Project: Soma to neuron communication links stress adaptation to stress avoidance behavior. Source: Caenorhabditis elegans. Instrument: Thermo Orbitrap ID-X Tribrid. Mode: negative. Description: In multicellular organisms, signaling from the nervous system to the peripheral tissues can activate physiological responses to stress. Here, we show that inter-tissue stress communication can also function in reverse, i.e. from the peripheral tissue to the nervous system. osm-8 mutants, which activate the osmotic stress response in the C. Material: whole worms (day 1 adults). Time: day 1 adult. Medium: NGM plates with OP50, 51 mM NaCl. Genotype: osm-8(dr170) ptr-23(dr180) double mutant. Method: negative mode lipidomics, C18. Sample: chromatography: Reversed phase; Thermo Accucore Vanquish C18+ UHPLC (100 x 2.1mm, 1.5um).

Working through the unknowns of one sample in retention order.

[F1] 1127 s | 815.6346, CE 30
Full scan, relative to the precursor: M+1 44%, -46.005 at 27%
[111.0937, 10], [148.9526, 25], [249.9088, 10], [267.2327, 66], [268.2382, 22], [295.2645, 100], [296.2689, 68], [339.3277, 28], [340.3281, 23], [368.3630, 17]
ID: Tentative composition C46H89NO8P-. What was isolated is the M+1 isotope of that ion. (p = 0.72)

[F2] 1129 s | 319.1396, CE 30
[50.9650, 20], [58.7148, 20], [59.0138, 100] [C2H3O2-], [61.3616, 21], [148.3627, 24]
ID: Tentative composition C14H23O8-. This ion alone may not settle the call. (p = 0.85) The spectrum may be mixed.

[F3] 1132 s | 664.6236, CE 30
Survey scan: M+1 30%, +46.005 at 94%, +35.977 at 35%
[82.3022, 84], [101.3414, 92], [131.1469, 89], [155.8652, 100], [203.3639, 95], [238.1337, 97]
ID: Ion formula C42H82NO4-; adduct and structure open. This scan alone may not settle the call. Much of the strong signal is not assigned to this ion.

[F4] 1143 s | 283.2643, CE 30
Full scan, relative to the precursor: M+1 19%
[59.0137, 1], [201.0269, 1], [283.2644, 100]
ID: Ion formula C18H35O2-; adduct and structure open.

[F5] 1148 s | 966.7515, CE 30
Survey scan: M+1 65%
[253.2168, 25] [C16H29O2-], [255.2331, 13] [C16H31O2-], [267.2305, 24], [279.2342, 24], [281.2486, 100] [C18H33O2-], [282.2535, 11], [462.3044, 12], [563.7662, 12], [688.2405, 11], [839.0035, 12]
ID: Tentative composition C56H105NO9P-. This spectrum alone may not be enough to confirm it. (p = 0.66)

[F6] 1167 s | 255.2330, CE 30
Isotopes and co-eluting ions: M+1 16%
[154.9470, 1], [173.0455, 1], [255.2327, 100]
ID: Tentative composition C16H31O2-. Possibly formed in the source.

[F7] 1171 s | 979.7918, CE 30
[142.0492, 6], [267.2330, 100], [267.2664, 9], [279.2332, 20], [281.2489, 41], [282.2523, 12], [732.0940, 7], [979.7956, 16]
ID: Tentatively CCCCCCCCC=CCCCCCCCC(=O)NCCOP(=O)(O)OCC(COC=CCCCCCCCCCCCCC(C)C)OC(=O)CCCCCCCC=CCCCCCCCC or a related isomer (C58H110NO8P, [M-H]-). Class: Glycerophospholipids. What was isolated is the M+1 isotope of that ion. (p = 0.50)

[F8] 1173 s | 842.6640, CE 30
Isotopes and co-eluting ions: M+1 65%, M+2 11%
[267.2328, 100] [C17H31O2-], [395.3874, 29], [506.8901, 5], [585.5957, 4], [842.6622, 16] [C48H93NO8P- (precursor)]
ID: Tentatively the lipid PE 43:1 (C48H94NO8P, [M-H]-). (p = 0.62)

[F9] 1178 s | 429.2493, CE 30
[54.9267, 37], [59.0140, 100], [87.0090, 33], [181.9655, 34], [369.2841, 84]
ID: Tentative composition C22H37O8-. This ion alone may not settle the call. Much of the strong signal is not assigned to this ion. The spectrum may be mixed.

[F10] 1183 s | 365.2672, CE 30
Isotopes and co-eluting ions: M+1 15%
[59.0138, 13] [C2H3O2-], [62.3725, 9], [76.8580, 8], [283.2639, 100] [C18H35O2-], [365.2663, 14] [C20H38NaO4- (precursor)]
ID: Tentative composition C20H38NaO4-. This ion alone may not settle the call. (p = 0.88)

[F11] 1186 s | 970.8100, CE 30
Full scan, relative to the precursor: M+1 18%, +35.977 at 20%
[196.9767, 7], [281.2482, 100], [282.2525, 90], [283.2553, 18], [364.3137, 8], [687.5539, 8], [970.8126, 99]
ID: Tentative composition C57H111NO8P-. What was isolated is the M+2 isotope of that ion.

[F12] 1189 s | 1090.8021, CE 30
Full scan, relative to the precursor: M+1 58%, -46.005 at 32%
[114.9356, 10], [160.1292, 10], [281.2483, 100] [C18H33O2-], [473.0879, 11], [854.2147, 12], [856.9417, 13], [1008.8005, 45] [C59H111NO9P-], [1009.7787, 18]
ID: Tentative composition C63H113NO11P-. This ion alone may not settle the call. (p = 0.61)

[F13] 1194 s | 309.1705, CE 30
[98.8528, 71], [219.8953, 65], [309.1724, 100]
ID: Tentative composition C17H25O5-. This ion alone may not settle the call. The spectrum may be mixed.

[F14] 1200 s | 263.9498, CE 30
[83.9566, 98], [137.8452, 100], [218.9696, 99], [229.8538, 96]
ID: Likely inorganic or metal-containing ion. (p = 0.65)

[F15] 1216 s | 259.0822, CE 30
[59.0139, 58] [C2H3O2-], [87.0085, 100] [C3H3O3-], [121.0296, 36] [C7H5O2-]
ID: C11H15O7-; most likely C11H16O7 as [M-H]-. No structure assigned. (p = 0.78) The spectrum may be mixed.

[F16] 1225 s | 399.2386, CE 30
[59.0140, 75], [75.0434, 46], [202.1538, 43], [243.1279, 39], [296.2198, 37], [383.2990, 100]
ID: Tentative composition C21H35O7-. This scan alone may not settle the call. Much of the strong signal is not assigned to this ion. The spectrum may be mixed.

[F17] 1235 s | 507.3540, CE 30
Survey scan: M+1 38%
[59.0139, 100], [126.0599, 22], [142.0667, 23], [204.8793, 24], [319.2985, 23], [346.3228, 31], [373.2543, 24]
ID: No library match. No confident formula.

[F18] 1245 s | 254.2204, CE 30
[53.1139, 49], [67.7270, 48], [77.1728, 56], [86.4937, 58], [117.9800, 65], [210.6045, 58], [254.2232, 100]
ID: Ion formula C16H29O2-; adduct and structure open. What was isolated is the M+1 isotope of that ion. The spectrum may be mixed.

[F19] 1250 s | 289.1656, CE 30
[50.9882, 2], [59.0138, 100] [C2H3O2-], [60.0172, 10], [103.8907, 2], [163.8385, 2], [180.1650, 2], [186.9642, 3], [204.9754, 8], [228.9749, 12], [229.9811, 5]
ID: Tentative composition C14H25O6-. This ion alone may not settle the call. (p = 0.80) The spectrum may be mixed.

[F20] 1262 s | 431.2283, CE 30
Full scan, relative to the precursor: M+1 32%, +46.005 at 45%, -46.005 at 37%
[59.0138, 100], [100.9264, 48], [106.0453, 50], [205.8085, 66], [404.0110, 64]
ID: Tentative composition C21H35O9-. This ion alone may not settle the call. Much of the strong signal is not assigned to this ion.

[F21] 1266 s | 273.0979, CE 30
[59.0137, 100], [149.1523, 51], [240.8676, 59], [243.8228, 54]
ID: Tentative composition C12H17O7-. This scan alone may not settle the call. The spectrum may be mixed.

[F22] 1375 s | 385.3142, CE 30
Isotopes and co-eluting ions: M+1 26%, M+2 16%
[59.0138, 63] [C2H3O2-], [153.9552, 36], [336.9512, 42], [369.2832, 100] [C22H41O2S-], [385.3137, 83] [C23H45O2S- (precursor)]
ID: Tentative composition C23H45O2S-. (p = 0.51)

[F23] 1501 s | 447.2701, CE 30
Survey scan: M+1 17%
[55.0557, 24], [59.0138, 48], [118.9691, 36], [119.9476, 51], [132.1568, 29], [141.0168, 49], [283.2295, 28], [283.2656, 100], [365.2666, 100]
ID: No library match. No confident formula.

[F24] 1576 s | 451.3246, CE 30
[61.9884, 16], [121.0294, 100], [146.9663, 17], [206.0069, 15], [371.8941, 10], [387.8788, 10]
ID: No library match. Formula candidates: C27H47O3S- (35% of fragment height). The spectrum may be mixed.

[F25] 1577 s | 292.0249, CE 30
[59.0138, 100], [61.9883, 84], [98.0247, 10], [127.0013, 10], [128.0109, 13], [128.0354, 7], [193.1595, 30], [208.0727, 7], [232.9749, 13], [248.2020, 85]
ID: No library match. No confident formula. The spectrum may be mixed.

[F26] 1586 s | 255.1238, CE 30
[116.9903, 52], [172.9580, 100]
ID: Tentative composition C13H19O5-. This scan alone may not settle the call. The spectrum may be mixed.

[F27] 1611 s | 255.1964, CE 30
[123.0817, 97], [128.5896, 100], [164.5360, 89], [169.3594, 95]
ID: Tentative composition C15H27O3-. This scan alone may not settle the call. The spectrum may be mixed.

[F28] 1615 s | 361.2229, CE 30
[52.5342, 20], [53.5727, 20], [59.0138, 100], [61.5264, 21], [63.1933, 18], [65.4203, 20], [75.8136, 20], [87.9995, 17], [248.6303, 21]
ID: Ion formula C18H33O7-; adduct and structure open. This scan alone may not settle the call. Much of the strong signal is not assigned to this ion. The spectrum may be mixed.

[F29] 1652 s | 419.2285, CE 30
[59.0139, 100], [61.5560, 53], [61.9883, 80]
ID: Tentative composition C20H35O9-. This ion alone may not settle the call. Much of the strong signal is not assigned to this ion. The spectrum may be mixed.

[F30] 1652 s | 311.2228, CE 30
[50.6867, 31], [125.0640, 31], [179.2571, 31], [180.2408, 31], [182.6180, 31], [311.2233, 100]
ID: Tentative composition C18H31O4-. This scan alone may not settle the call. Much of the strong signal is not assigned to this ion. The spectrum may be mixed.
